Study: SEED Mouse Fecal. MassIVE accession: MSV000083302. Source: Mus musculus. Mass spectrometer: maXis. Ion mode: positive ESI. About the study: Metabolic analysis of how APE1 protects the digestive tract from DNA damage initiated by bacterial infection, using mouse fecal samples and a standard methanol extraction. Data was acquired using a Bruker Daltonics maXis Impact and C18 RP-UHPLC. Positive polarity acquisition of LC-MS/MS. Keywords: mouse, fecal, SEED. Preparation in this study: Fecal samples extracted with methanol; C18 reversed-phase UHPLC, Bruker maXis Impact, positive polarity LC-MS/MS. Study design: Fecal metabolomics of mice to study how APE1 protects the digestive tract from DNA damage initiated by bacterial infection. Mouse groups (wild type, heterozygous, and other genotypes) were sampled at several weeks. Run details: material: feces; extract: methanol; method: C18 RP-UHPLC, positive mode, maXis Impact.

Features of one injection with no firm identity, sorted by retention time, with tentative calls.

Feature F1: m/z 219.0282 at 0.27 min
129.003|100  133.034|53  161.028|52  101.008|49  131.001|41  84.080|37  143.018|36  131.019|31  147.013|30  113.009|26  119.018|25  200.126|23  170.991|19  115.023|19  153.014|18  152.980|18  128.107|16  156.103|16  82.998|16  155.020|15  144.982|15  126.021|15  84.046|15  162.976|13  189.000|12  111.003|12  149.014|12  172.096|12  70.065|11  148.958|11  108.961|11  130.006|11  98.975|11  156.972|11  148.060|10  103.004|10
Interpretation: Small ions: 70.065 C4H8N+. No confident formula. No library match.

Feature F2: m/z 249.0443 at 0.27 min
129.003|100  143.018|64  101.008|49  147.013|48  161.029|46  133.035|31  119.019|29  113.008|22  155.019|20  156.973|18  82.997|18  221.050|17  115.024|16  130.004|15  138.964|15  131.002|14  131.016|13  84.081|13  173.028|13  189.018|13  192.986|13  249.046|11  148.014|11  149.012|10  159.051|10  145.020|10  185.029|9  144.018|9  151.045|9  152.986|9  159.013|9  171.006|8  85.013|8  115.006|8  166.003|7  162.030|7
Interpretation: Neutral losses: CO to 221.050. No confident formula. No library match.

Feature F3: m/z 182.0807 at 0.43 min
148.038|100[C8H6NO2+ loss of CH6O]  166.049|17[C8H8NO3+ loss of CH4]  91.054|12[C7H7+ benzyl/tropylium]  136.075|10[C8H10NO+ tyrosine immonium]  119.048|10[C8H7O+ loss of CH5NO2]  138.056|9  123.043|7[C7H7O2+ loss of C2H5NO]  120.045|6[C7H6NO+ loss of C2H6O2]  149.042|6  95.050|6[C6H7O+ (piece *c1ccc(O)cc1)]  92.051|4  107.049|4[C7H7O+ hydroxybenzyl]  97.969|4
Interpretation: [M+H]+ of C9H11NO3, probably Tyrosine, NC(Cc1ccc(O)cc1)C(=O)O. Likely class: Carboxylic acids and derivatives. Confidence 0.71.
Possible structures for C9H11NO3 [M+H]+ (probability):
Tyrosine, NC(Cc1ccc(O)cc1)C(=O)O: 0.71
something else: 0.29

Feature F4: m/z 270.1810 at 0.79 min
123.043|100[C7H7O2+ loss of C6H17N3O]  110.071|62[C5H8N3+ loss of C8H16O3]  224.177|14[C12H22N3O+ loss of CH2O2]  270.180|11[precursor]  123.082|10  95.051|9  165.056|9  120.088|8  156.077|8[C6H10N3O2+ loss of C7H14O]  84.081|6[C5H10N+ loss of C8H14N2O3]  152.063|6  83.060|6[C4H7N2+ loss of C9H17NO3]  79.053|5[C6H7+ loss of C7H17N3O3]  111.072|5  119.052|5  211.096|5  96.052|5  103.053|5[C8H7+ loss of C5H17N3O3]  153.085|5  193.106|4  160.054|4  124.048|4  196.071|4  134.062|4  109.074|4[C6H9N2+ loss of C7H15NO3]
Interpretation: Tentative composition C13H24N3O3+. This ion alone may not settle the call. Confidence 0.80.

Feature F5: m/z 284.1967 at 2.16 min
110.071|100[C5H8N3+ loss of C9H18O3]  284.194|14[precursor]  181.052|11  123.082|8  238.188|7[C13H24N3O+ loss of CH2O2]  93.044|7[C5H5N2+ loss of C9H21NO3]  136.077|6  162.059|6  156.078|6  196.117|5
Interpretation: Tentative composition C14H26N3O3+. Likely class: Carboxylic acids and derivatives. Confidence 0.64.

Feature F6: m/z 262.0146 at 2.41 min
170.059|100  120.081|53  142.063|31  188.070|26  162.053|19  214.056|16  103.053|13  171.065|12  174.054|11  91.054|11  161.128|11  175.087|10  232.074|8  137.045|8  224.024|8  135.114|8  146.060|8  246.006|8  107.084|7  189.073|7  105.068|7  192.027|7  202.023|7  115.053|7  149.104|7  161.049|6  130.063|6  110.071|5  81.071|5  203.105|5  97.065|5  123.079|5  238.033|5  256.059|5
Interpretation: The ion is C10H9NNaO4S+. This ion alone may not settle the call. Much of the strong signal is not assigned to this ion.

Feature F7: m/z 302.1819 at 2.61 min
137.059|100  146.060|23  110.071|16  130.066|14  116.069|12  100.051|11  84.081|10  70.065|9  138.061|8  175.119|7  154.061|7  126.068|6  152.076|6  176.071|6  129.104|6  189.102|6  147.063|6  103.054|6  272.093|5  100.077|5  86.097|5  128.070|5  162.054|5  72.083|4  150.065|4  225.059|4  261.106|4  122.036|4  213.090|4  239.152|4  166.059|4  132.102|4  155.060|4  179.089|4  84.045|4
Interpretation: Small ions: 116.069 C5H10NO2+, 103.054 C8H7+, 84.081 C5H10N+, 70.065 C4H8N+. No confident formula. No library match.

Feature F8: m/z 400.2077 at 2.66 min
400.208|100[precursor]  354.202|80[C17H28N3O5+ loss of CH2O2]  110.071|53[C5H8N3+]  156.075|25[C6H10N3O2+]  355.205|24  187.108|12[C8H15N2O3+]  229.154|11[C11H21N2O3+ loss of C7H9NO4]  95.061|9[C5H7N2+]  162.057|9  336.192|9[C17H26N3O4+ loss of CH2O2 + H2O]  356.213|9[C17H30N3O5+ loss of CO2]  70.066|7  398.194|7  216.043|7  116.071|7[C5H10NO2+]  111.074|6  155.082|6[C7H11N2O2+]  112.086|6[C5H10N3+]  130.084|6[C6H12NO2+]  327.199|6  244.045|6[C9H10NO7+ loss of C9H20N2]  383.195|6  240.098|5[C10H14N3O4+ loss of C8H16O3]  318.185|5  181.090|5  84.079|4  211.094|4  137.059|4[C8H9O2+]  86.096|4[C5H12N+]  121.102|4[C9H13+]  136.072|4[C3H10N3O3+]  213.124|4  150.065|4[C7H8N3O+]  339.193|4[C17H27N2O5+ loss of CH3NO2]  382.200|4  199.090|4[C5H15N2O6+]
Interpretation: Ion C18H30N3O7+, likely [M+H]+ of C18H29N3O7; structure open. A better scan would help confirm this. Confidence 0.74.
Possible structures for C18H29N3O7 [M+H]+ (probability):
O=C(CCCCCCCC(=O)OCC(O)CO)NC(Cc1cnc[nH]1)C(=O)O (in silico): 0.09
CCC(CO)(CO)COC(=O)CCCCC(=O)NC(Cc1cnc[nH]1)C(=O)O (in silico): 0.03
something else: 0.88

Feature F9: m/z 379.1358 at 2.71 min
216.087|100  286.094|44[C13H12N5O3+ loss of C2H7NO3]  246.099|26  240.088|21  217.091|14  204.088|10[C9H10N5O+ loss of C6H9NO5]  230.103|9  258.098|8  234.124|7  242.101|7  241.091|6  218.104|6  173.128|4
Interpretation: Ion C15H19N6O6+, likely [M+H]+ of C15H18N6O6; structure open. Confidence 0.88.
Possible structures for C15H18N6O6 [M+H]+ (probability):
COC(=O)NC(C(=O)O)C(O)Cc1c(C)nc2n(C)c3nc[nH]c3c(=O)n12 (in silico): 0.22
something else: 0.78

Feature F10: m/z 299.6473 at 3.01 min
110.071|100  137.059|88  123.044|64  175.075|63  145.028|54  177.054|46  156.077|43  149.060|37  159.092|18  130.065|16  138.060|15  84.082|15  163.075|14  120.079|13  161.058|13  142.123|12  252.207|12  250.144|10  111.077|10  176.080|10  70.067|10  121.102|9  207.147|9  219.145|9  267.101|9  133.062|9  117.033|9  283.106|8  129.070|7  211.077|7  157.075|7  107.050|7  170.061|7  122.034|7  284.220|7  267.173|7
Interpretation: Small ions: 84.082 C5H10N+. No confident formula. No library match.

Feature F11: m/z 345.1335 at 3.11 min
137.060|100[C8H9O2+]  187.144|38  299.092|30[C17H15O5+ loss of C2H6O]  149.060|19[C9H9O2+ loss of C10H12O4]  150.067|14  181.062|14  147.044|14[C9H7O2+ loss of C10H14O4]  142.121|14  121.064|13[C8H9O+]  101.071|12  122.036|10  297.073|9[C17H13O5+ loss of C2H8O]  193.050|9[C10H9O4+ loss of C9H12O2]  161.061|8  86.096|8  153.066|7  225.089|7[C15H13O2+ loss of C4H8O4]  213.091|7[C14H13O2+ loss of C5H8O4]  151.075|7[C9H11O2+ loss of C10H10O4]  211.077|7  283.096|6[C17H15O4+ loss of C2H6O2]  138.063|6  91.054|6[C7H7+]  135.042|6[C8H7O2+]  253.087|6[C16H13O3+ loss of C3H8O3]  143.118|5  178.024|5  267.064|5[C16H11O4+ loss of C3H10O2]  119.050|5[C8H7O+]  84.081|5  110.071|5  134.035|5  116.070|5  285.115|5  162.062|5  257.083|5
Interpretation: Tentative composition C19H21O6+. Confidence 0.56.

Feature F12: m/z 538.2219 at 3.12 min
458.265|100[C25H36N3O5+ loss of SO3]  206.117|48[C12H16NO2+]  222.112|41[C12H16NO3+]  459.268|33  294.217|32  277.190|23[C16H25N2O2+]  191.069|17[C11H11O3+]  310.213|17  293.185|14  441.237|13[C25H33N2O5+ loss of H3NO3S]  302.069|11[C12H16NO6S+]  223.116|10  292.200|8[C16H26N3O2+]  129.140|7  207.121|7  278.192|7  221.129|7  377.254|7  239.145|7[C14H23OS+]  220.132|6[C13H18NO2+]  72.082|6  311.180|6  295.220|5  442.244|5  112.112|5[C7H14N+]  311.143|5  86.096|4[C5H12N+]  136.075|4[C8H10NO+]  116.071|4[C5H10NO2+]
Interpretation: Ion C25H36N3O8S+, likely [M+H]+ of C25H35N3O8S; structure open. A better scan would help confirm this. Confidence 0.80.

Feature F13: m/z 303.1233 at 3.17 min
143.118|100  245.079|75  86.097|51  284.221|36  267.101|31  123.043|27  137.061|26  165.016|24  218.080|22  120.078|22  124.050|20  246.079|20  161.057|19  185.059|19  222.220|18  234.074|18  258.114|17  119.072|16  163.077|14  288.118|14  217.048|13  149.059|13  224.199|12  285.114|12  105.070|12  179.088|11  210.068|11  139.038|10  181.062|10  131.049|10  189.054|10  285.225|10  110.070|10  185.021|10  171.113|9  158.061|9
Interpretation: Neutral losses: H2O to 285.114, 2 H2O to 267.101. Small ions: 105.070 C8H9+, 86.097 C5H12N+. Often a marker: 86.097 (leucine or isoleucine immonium); isomers are possible. No confident formula. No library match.

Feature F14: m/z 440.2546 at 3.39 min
132.065|100[C5H10NO3+]  245.148|48[C11H21N2O4+ loss of C14H13N]  86.097|28[C5H12N+]  206.117|27[C12H16NO2+]  147.043|26[C9H7O2+]  187.143|25[C9H19N2O2+]  86.060|19[C4H8NO+]  107.049|15[C7H7O+]  120.081|13[C8H10N+]  350.138|13  116.070|13[C5H10NO2+]  294.217|11[C16H28N3O2+ loss of C9H6O2]  251.068|10[C16H11O3+ loss of C9H23N3O]  438.242|8  227.141|8[C16H19O+]  177.055|8[C10H9O3+]  133.068|8  440.253|7[precursor]  215.136|7[C10H19N2O3+]  142.049|7[C6H8NO3+]  163.039|7[C9H7O3+]  265.083|7  159.075|6[C6H11N2O3+]  110.070|6[C5H8N3+]  246.153|5  277.188|5[C16H25N2O2+ loss of C9H9NO2]  229.154|5[C11H21N2O3+]  223.146|5[C17H19+]  207.122|5  425.246|5  250.150|5  166.085|4[C9H12NO2+]  84.081|4[C5H10N+]
Interpretation: Ion C25H34N3O4+, likely [M+H]+ of C25H33N3O4; structure open. A better scan would help confirm this. Confidence 0.90.
Possible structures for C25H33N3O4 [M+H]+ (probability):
O=C(C=Cc1ccc(O)cc1)NCCCCNCCCNC(=O)CCc1ccc(O)cc1 (in silico): 0.12
O=C1CC(c2ccc(O)cc2)NCCCN(C(=O)CCc2ccc(O)cc2)CCCCN1 (in silico): 0.04
something else: 0.84

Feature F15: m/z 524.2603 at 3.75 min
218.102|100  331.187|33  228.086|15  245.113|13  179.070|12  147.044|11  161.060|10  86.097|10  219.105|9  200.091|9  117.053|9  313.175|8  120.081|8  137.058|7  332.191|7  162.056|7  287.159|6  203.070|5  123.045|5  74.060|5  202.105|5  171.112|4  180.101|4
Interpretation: Small ions: 120.081 C8H10N+, 117.053 C5H9O3+, 86.097 C5H12N+. No confident formula. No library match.
